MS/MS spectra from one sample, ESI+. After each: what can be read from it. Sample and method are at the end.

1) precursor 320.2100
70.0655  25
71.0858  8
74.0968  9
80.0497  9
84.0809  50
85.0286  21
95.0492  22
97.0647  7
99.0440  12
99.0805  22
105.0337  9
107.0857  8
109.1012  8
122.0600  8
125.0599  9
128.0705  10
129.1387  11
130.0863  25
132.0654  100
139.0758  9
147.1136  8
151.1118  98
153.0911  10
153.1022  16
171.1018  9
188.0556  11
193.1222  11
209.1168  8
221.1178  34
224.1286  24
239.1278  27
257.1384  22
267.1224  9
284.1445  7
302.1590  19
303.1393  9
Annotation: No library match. No confident formula. Low-mass fragments fit 153.1022 C8H13N2O+, 130.0863 C6H12NO2+, 129.1387 C7H17N2+, 128.0705 C6H10NO2+, 109.1012 C8H13+, 107.0857 C8H11+, 99.0805 C6H11O+, 99.0440 C5H7O2+, 97.0647 C6H9O+, 95.0492 C6H7O+, 85.0286 C4H5O2+, 84.0809 C5H10N+, 80.0497 C5H6N+, 74.0968 C4H12N+, 71.0858 C5H11+, 70.0655 C4H8N+. Possible markers: 84.0809 (lysine or pipecolate immonium), 70.0655 (proline immonium). Retention time: 68 s.

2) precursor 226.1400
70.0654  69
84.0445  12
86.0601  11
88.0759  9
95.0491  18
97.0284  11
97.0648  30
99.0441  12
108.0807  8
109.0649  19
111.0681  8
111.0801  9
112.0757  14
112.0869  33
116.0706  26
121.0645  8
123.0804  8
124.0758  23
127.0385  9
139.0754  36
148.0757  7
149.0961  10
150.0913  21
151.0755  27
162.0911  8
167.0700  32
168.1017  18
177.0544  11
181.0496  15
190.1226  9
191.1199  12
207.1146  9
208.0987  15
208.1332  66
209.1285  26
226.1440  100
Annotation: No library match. No confident formula. Low-mass fragments fit 116.0706 C5H10NO2+, 88.0759 C4H10NO+, 86.0601 C4H8NO+, 70.0654 C4H8N+. Possible markers: 70.0654 (proline immonium). Retention time: 31 s.

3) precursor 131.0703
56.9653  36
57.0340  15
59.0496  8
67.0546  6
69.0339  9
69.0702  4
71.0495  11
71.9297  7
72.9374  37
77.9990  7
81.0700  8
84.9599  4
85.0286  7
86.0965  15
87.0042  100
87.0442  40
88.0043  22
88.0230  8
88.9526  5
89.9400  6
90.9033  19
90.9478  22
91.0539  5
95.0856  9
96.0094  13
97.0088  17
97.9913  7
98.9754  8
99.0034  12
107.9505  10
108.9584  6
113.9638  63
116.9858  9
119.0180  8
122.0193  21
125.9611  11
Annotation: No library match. No confident formula. Losses from the precursor: C2H4O2 to 71.0495. Low-mass fragments fit 87.0442 C4H7O2+, 85.0286 C4H5O2+, 81.0700 C6H9+, 71.0495 C4H7O+, 69.0339 C4H5O+, 67.0546 C5H7+, 59.0496 C3H7O+, 57.0340 C3H5O+. Retention time: 78 s.

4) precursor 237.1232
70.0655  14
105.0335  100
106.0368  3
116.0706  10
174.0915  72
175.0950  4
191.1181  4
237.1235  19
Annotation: Tentatively n5-benzoylornithine, NC(CCCNC(=O)c1ccccc1)C(=O)O (C12H16N2O3, [M+H]+). Class: Carboxylic acids and derivatives. Confidence 0.66. Retention time: 47 s.
Peak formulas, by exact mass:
- 237.1235: C12H17N2O3+ (precursor)
- 174.0915: C11H12NO+ loss of CH5NO2
- 116.0706: C5H10NO2+
- 105.0335: C7H5O+
- 70.0655: C4H8N+
Candidates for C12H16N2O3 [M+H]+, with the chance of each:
- n5-benzoylornithine, NC(CCCNC(=O)c1ccccc1)C(=O)O: 66%
- 5-amino-2-benzamidopentanoic acid, NCCCC(NC(=O)c1ccccc1)C(=O)O: 7%
- none of these: 27%

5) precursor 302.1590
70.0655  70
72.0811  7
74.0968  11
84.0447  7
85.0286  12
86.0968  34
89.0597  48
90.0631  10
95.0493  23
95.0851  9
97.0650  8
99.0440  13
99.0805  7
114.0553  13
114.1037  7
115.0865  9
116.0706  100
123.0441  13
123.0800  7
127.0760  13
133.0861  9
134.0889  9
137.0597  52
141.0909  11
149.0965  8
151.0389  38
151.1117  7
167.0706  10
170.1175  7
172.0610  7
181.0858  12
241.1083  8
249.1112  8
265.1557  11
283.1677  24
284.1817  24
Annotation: Best ion formula, uncertain: C14H24NO6+. Confidence 0.81. Retention time: 66 s.
Peak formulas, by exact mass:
- 249.1112: C14H17O4+ loss of 2 H2O + NH3
- 241.1083: C12H17O5+ loss of C2H7NO
- 181.0858: C10H13O3+
- 172.0610: C7H10NO4+
- 170.1175: C9H16NO2+
- 167.0706: C9H11O3+
- 151.1117: C10H15O+
- 151.0389: C8H7O3+
- 149.0965: C10H13O+
- 141.0909: C8H13O2+
- 137.0597: C8H9O2+
- 133.0861: C6H13O3+
- 127.0760: C7H11O2+
- 123.0800: C8H11O+
- 123.0441: C7H7O2+
- 116.0706: C5H10NO2+
- 114.0553: C5H8NO2+
- 99.0805: C6H11O+
- 99.0440: C5H7O2+
- 97.0650: C6H9O+
- 95.0851: C7H11+
- 95.0493: C6H7O+
- 89.0597: C4H9O2+
- 86.0968: C5H12N+
- 85.0286: C4H5O2+
- 84.0447: C4H6NO+
- 74.0968: C4H12N+
- 72.0811: C4H10N+
- 70.0655: C4H8N+

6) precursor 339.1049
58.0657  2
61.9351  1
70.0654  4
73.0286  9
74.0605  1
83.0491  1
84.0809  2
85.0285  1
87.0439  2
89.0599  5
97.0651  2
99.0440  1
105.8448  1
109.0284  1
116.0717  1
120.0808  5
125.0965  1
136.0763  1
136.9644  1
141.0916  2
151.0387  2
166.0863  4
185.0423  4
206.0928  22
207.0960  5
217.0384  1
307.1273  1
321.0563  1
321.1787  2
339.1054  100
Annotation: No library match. No confident formula. Low-mass fragments fit 141.0916 C8H13O2+, 125.0965 C8H13O+, 120.0808 C8H10N+, 97.0651 C6H9O+, 89.0599 C4H9O2+, 87.0439 C4H7O2+, 85.0285 C4H5O2+, 84.0809 C5H10N+, 74.0605 C3H8NO+, 73.0286 C3H5O2+, 70.0654 C4H8N+, 58.0657 C3H8N+. Possible markers: 120.0808 (phenylalanine immonium), 89.0599 (polyethylene glycol unit), 70.0654 (proline immonium). Retention time: 33 s.

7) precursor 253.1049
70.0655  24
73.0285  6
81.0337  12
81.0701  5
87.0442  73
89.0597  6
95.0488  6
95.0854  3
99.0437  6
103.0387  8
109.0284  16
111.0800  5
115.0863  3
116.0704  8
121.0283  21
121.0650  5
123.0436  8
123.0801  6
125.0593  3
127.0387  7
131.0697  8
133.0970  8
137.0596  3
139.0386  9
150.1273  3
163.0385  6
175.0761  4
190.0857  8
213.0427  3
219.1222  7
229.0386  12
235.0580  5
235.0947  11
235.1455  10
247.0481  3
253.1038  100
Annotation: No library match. Candidate ion formulas, none certain: C9H13N6O3+ (86% of fragment height). If right, neutral C9H12N6O3, [M+H]+. Assuming C9H13N6O3+: fragments: 235.0947 C9H11N6O2+, 116.0704 C5H10NO2+, 115.0863 C5H11N2O+, 103.0387 C4H7O3+, 99.0437 C5H7O2+, 89.0597 C4H9O2+, 87.0442 C4H7O2+, 81.0337 C5H5O+, 73.0285 C3H5O2+, 70.0655 C4H8N+. Losses from the precursor: H2O to 235.0947. Retention time: 78 s.

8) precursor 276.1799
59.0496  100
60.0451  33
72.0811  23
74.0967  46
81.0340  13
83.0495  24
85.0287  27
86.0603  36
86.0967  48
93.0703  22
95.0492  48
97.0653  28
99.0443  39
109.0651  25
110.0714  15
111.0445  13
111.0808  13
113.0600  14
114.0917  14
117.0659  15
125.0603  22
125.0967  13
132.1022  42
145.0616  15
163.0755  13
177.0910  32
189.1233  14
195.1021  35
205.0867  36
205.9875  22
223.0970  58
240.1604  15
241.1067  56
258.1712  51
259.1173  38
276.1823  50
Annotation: Best ion formula, uncertain: C13H26NO5+. Confidence 0.63. Retention time: 41 s.
Peak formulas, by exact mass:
- 276.1823: C13H26NO5+ (precursor)
- 258.1712: C13H24NO4+ loss of H2O
- 240.1604: C13H22NO3+ loss of 2 H2O
- 195.1021: C11H15O3+ loss of C2H11NO2
- 177.0910: C11H13O2+ loss of C2H13NO3
- 163.0755: C10H11O2+
- 132.1022: C6H14NO2+
- 125.0967: C8H13O+
- 125.0603: C7H9O2+
- 114.0917: C6H12NO+
- 113.0600: C6H9O2+
- 111.0808: C7H11O+
- 111.0445: C6H7O2+
- 109.0651: C7H9O+
- 99.0443: C5H7O2+
- 97.0653: C6H9O+
- 95.0492: C6H7O+
- 93.0703: C7H9+
- 86.0967: C5H12N+
- 86.0603: C4H8NO+
- 85.0287: C4H5O2+
- 83.0495: C5H7O+
- 81.0340: C5H5O+
- 74.0967: C4H12N+
- 72.0811: C4H10N+
- 60.0451: C2H6NO+
- 59.0496: C3H7O+

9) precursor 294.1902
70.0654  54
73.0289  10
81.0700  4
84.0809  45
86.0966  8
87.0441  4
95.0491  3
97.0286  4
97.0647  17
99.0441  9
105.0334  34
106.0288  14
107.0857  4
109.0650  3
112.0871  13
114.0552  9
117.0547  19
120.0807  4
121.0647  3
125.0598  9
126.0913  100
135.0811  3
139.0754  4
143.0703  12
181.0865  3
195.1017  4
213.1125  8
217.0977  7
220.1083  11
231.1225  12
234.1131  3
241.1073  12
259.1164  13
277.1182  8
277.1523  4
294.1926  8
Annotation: Best ion formula, uncertain: C13H28NO6+. This ion alone may not settle the call. Confidence 0.63. Retention time: 39 s.
Peak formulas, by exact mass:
- 294.1926: C13H28NO6+ (precursor)
- 231.1225: C11H19O5+ loss of C2H9NO
- 213.1125: C11H17O4+ loss of C2H11NO2
- 195.1017: C11H15O3+ loss of C2H13NO3
- 143.0703: C7H11O3+
- 126.0913: C7H12NO+
- 125.0598: C7H9O2+
- 117.0547: C5H9O3+
- 114.0552: C5H8NO2+
- 107.0857: C8H11+
- 106.0288: C6H4NO+
- 105.0334: C7H5O+
- 99.0441: C5H7O2+
- 97.0647: C6H9O+
- 87.0441: C4H7O2+
- 86.0966: C5H12N+
- 84.0809: C5H10N+
- 73.0289: C3H5O2+
- 70.0654: C4H8N+

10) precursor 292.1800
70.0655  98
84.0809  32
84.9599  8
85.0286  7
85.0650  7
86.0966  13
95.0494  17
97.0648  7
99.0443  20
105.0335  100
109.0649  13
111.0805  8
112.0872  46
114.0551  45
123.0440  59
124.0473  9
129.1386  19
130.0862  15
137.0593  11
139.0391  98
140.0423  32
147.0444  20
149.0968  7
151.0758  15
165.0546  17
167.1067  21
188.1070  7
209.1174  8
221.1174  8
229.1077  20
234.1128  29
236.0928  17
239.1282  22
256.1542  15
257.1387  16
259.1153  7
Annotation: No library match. No confident formula. Low-mass fragments fit 130.0862 C6H12NO2+, 129.1386 C7H17N2+, 114.0551 C5H8NO2+, 111.0805 C7H11O+, 99.0443 C5H7O2+, 97.0648 C6H9O+, 86.0966 C5H12N+, 85.0650 C5H9O+, 85.0286 C4H5O2+, 84.0809 C5H10N+, 70.0655 C4H8N+. Possible markers: 84.0809 (lysine or pipecolate immonium), 70.0655 (proline immonium). Retention time: 64 s.

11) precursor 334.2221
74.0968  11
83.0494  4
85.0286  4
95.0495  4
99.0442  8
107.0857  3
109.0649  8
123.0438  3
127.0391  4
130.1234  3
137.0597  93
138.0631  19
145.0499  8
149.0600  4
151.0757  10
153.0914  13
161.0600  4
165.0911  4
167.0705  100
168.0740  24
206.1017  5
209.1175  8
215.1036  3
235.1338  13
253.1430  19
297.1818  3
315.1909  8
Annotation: Best ion formula, uncertain: C16H32NO6+. This ion alone may not settle the call. Confidence 0.82. Retention time: 77 s.
Peak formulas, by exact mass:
- 253.1430: C14H21O4+ loss of C2H11NO2
- 235.1338: C14H19O3+ loss of C2H13NO3
- 206.1017: C8H16NO5+
- 167.0705: C9H11O3+
- 153.0914: C9H13O2+
- 151.0757: C9H11O2+
- 145.0499: C6H9O4+
- 137.0597: C8H9O2+
- 127.0391: C6H7O3+
- 109.0649: C7H9O+
- 99.0442: C5H7O2+
- 83.0494: C5H7O+
- 74.0968: C4H12N+

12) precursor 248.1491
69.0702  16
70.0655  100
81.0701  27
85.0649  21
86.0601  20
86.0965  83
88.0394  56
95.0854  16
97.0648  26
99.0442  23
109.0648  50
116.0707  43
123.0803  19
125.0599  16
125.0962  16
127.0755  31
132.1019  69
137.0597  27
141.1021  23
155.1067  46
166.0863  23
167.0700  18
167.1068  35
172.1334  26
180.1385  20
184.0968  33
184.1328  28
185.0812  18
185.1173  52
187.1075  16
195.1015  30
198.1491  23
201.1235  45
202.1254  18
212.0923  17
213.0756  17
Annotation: Best ion formula, uncertain: C11H22NO5+. Confidence 0.83. Retention time: 35 s.
Peak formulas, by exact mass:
- 195.1015: C11H15O3+ loss of 2 H2O + NH3
- 185.1173: C10H17O3+ loss of CH5NO2
- 185.0812: C9H13O4+ loss of C2H9NO
- 184.1328: C10H18NO2+ loss of CH2O2 + H2O
- 184.0968: C9H14NO3+ loss of C2H8O2
- 172.1334: C9H18NO2+ loss of C2H4O3
- 167.1068: C10H15O2+ loss of CH7NO3
- 167.0700: C9H11O3+ loss of C2H11NO2
- 166.0863: C9H12NO2+ loss of C2H10O3
- 155.1067: C9H15O2+ loss of C2H7NO3
- 137.0597: C8H9O2+
- 132.1019: C6H14NO2+
- 127.0755: C7H11O2+
- 125.0962: C8H13O+
- 125.0599: C7H9O2+
- 123.0803: C8H11O+
- 116.0707: C5H10NO2+
- 109.0648: C7H9O+
- 99.0442: C5H7O2+
- 97.0648: C6H9O+
- 95.0854: C7H11+
- 88.0394: C3H6NO2+
- 86.0965: C5H12N+
- 86.0601: C4H8NO+
- 85.0649: C5H9O+
- 81.0701: C6H9+
- 70.0655: C4H8N+
- 69.0702: C5H9+

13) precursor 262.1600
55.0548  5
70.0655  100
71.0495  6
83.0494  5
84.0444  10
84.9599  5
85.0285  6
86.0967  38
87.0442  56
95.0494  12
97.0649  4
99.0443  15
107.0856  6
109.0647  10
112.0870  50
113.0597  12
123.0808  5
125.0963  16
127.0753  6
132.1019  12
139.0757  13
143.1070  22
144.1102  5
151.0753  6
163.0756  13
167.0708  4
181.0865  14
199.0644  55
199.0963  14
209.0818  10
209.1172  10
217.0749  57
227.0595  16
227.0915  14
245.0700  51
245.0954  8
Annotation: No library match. No confident formula. Low-mass fragments fit 143.1070 C8H15O2+, 132.1019 C6H14NO2+, 127.0753 C7H11O2+, 125.0963 C8H13O+, 113.0597 C6H9O2+, 112.0870 C5H10N3+, 99.0443 C5H7O2+, 87.0442 C4H7O2+, 86.0967 C5H12N+, 85.0285 C4H5O2+, 84.0444 C4H6NO+, 71.0495 C4H7O+, 70.0655 C4H8N+, 55.0548 C4H7+. Possible markers: 86.0967 (leucine or isoleucine immonium), 70.0655 (proline immonium). Retention time: 52 s.

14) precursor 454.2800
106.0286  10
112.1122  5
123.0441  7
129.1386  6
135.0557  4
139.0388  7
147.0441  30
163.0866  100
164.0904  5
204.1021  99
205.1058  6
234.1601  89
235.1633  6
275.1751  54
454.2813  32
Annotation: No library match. No confident formula. Low-mass fragments fit 129.1386 C7H17N2+, 123.0441 C7H7O2+, 112.1122 C7H14N+. Retention time: 74 s.

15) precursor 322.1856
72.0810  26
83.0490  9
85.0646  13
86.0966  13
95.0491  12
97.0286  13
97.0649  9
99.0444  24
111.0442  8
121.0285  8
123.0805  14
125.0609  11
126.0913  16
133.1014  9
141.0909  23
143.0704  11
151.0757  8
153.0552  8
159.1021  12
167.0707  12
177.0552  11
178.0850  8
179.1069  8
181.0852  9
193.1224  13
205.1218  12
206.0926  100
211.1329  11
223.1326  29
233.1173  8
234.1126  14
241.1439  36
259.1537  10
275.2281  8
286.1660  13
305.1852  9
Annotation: Best ion formula, uncertain: C14H28NO7+. This spectrum alone may not be enough to confirm it. Confidence 0.69. Retention time: 40 s.
Peak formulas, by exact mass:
- 286.1660: C14H24NO5+ loss of 2 H2O
- 259.1537: C13H23O5+ loss of CH5NO2
- 241.1439: C13H21O4+ loss of CH7NO3
- 234.1126: C13H16NO3+ loss of CH12O4
- 233.1173: C14H17O3+ loss of H11NO4
- 223.1326: C13H19O3+ loss of CH9NO4
- 211.1329: C12H19O3+
- 205.1218: C13H17O2+
- 193.1224: C12H17O2+
- 179.1069: C11H15O2+
- 177.0552: C10H9O3+
- 167.0707: C9H11O3+
- 159.1021: C8H15O3+
- 153.0552: C8H9O3+
- 151.0757: C9H11O2+
- 143.0704: C7H11O3+
- 141.0909: C8H13O2+
- 133.1014: C10H13+
- 123.0805: C8H11O+
- 121.0285: C7H5O2+
- 111.0442: C6H7O2+
- 99.0444: C5H7O2+
- 97.0649: C6H9O+
- 97.0286: C5H5O2+
- 95.0491: C6H7O+
- 85.0646: C5H9O+
- 83.0490: C5H7O+

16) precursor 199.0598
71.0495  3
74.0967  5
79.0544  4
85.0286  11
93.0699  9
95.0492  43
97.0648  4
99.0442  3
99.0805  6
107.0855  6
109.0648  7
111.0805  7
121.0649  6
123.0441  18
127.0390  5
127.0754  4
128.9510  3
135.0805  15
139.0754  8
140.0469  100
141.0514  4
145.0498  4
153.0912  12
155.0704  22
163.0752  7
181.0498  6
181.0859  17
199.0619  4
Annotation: Tentatively Syringic acid, COc1cc(C(=O)O)cc(OC)c1O or a related isomer (C9H10O5, [M+H]+). Class: Benzene and substituted derivatives. Confidence 0.52. Retention time: 58 s.
Peak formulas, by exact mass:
- 199.0619: C9H11O5+ (precursor)
- 181.0498: C9H9O4+ loss of H2O
- 155.0704: C8H11O3+ loss of CO2
- 145.0498: C6H9O4+ loss of C3H2O
- 140.0469: C7H8O3+•
- 127.0390: C6H7O3+ loss of C3H4O2
- 123.0441: C7H7O2+ loss of C2H4O3
- 121.0649: C8H9O+ loss of CH2O4
- 111.0805: C7H11O+ loss of C2O4
- 109.0648: C7H9O+ loss of C2H2O4
- 99.0805: C6H11O+ loss of C3O4
- 95.0492: C6H7O+
- 93.0699: C7H9+
- 85.0286: C4H5O2+
Candidates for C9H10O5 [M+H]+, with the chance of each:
- Syringic acid, COc1cc(C(=O)O)cc(OC)c1O: 33%
- 3-Hydroxy-4,5-dimethoxybenzoic acid, COc1cc(C(=O)O)cc(O)c1OC: 16%
- none of these: 51%

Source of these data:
Source given for the study: environmental samples
Acquired on: Q Exactive
Preparation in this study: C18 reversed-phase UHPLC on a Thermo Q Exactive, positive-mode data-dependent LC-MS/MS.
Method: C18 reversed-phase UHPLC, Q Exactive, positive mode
Dataset: EMP 500 Metabolomics
Keywords: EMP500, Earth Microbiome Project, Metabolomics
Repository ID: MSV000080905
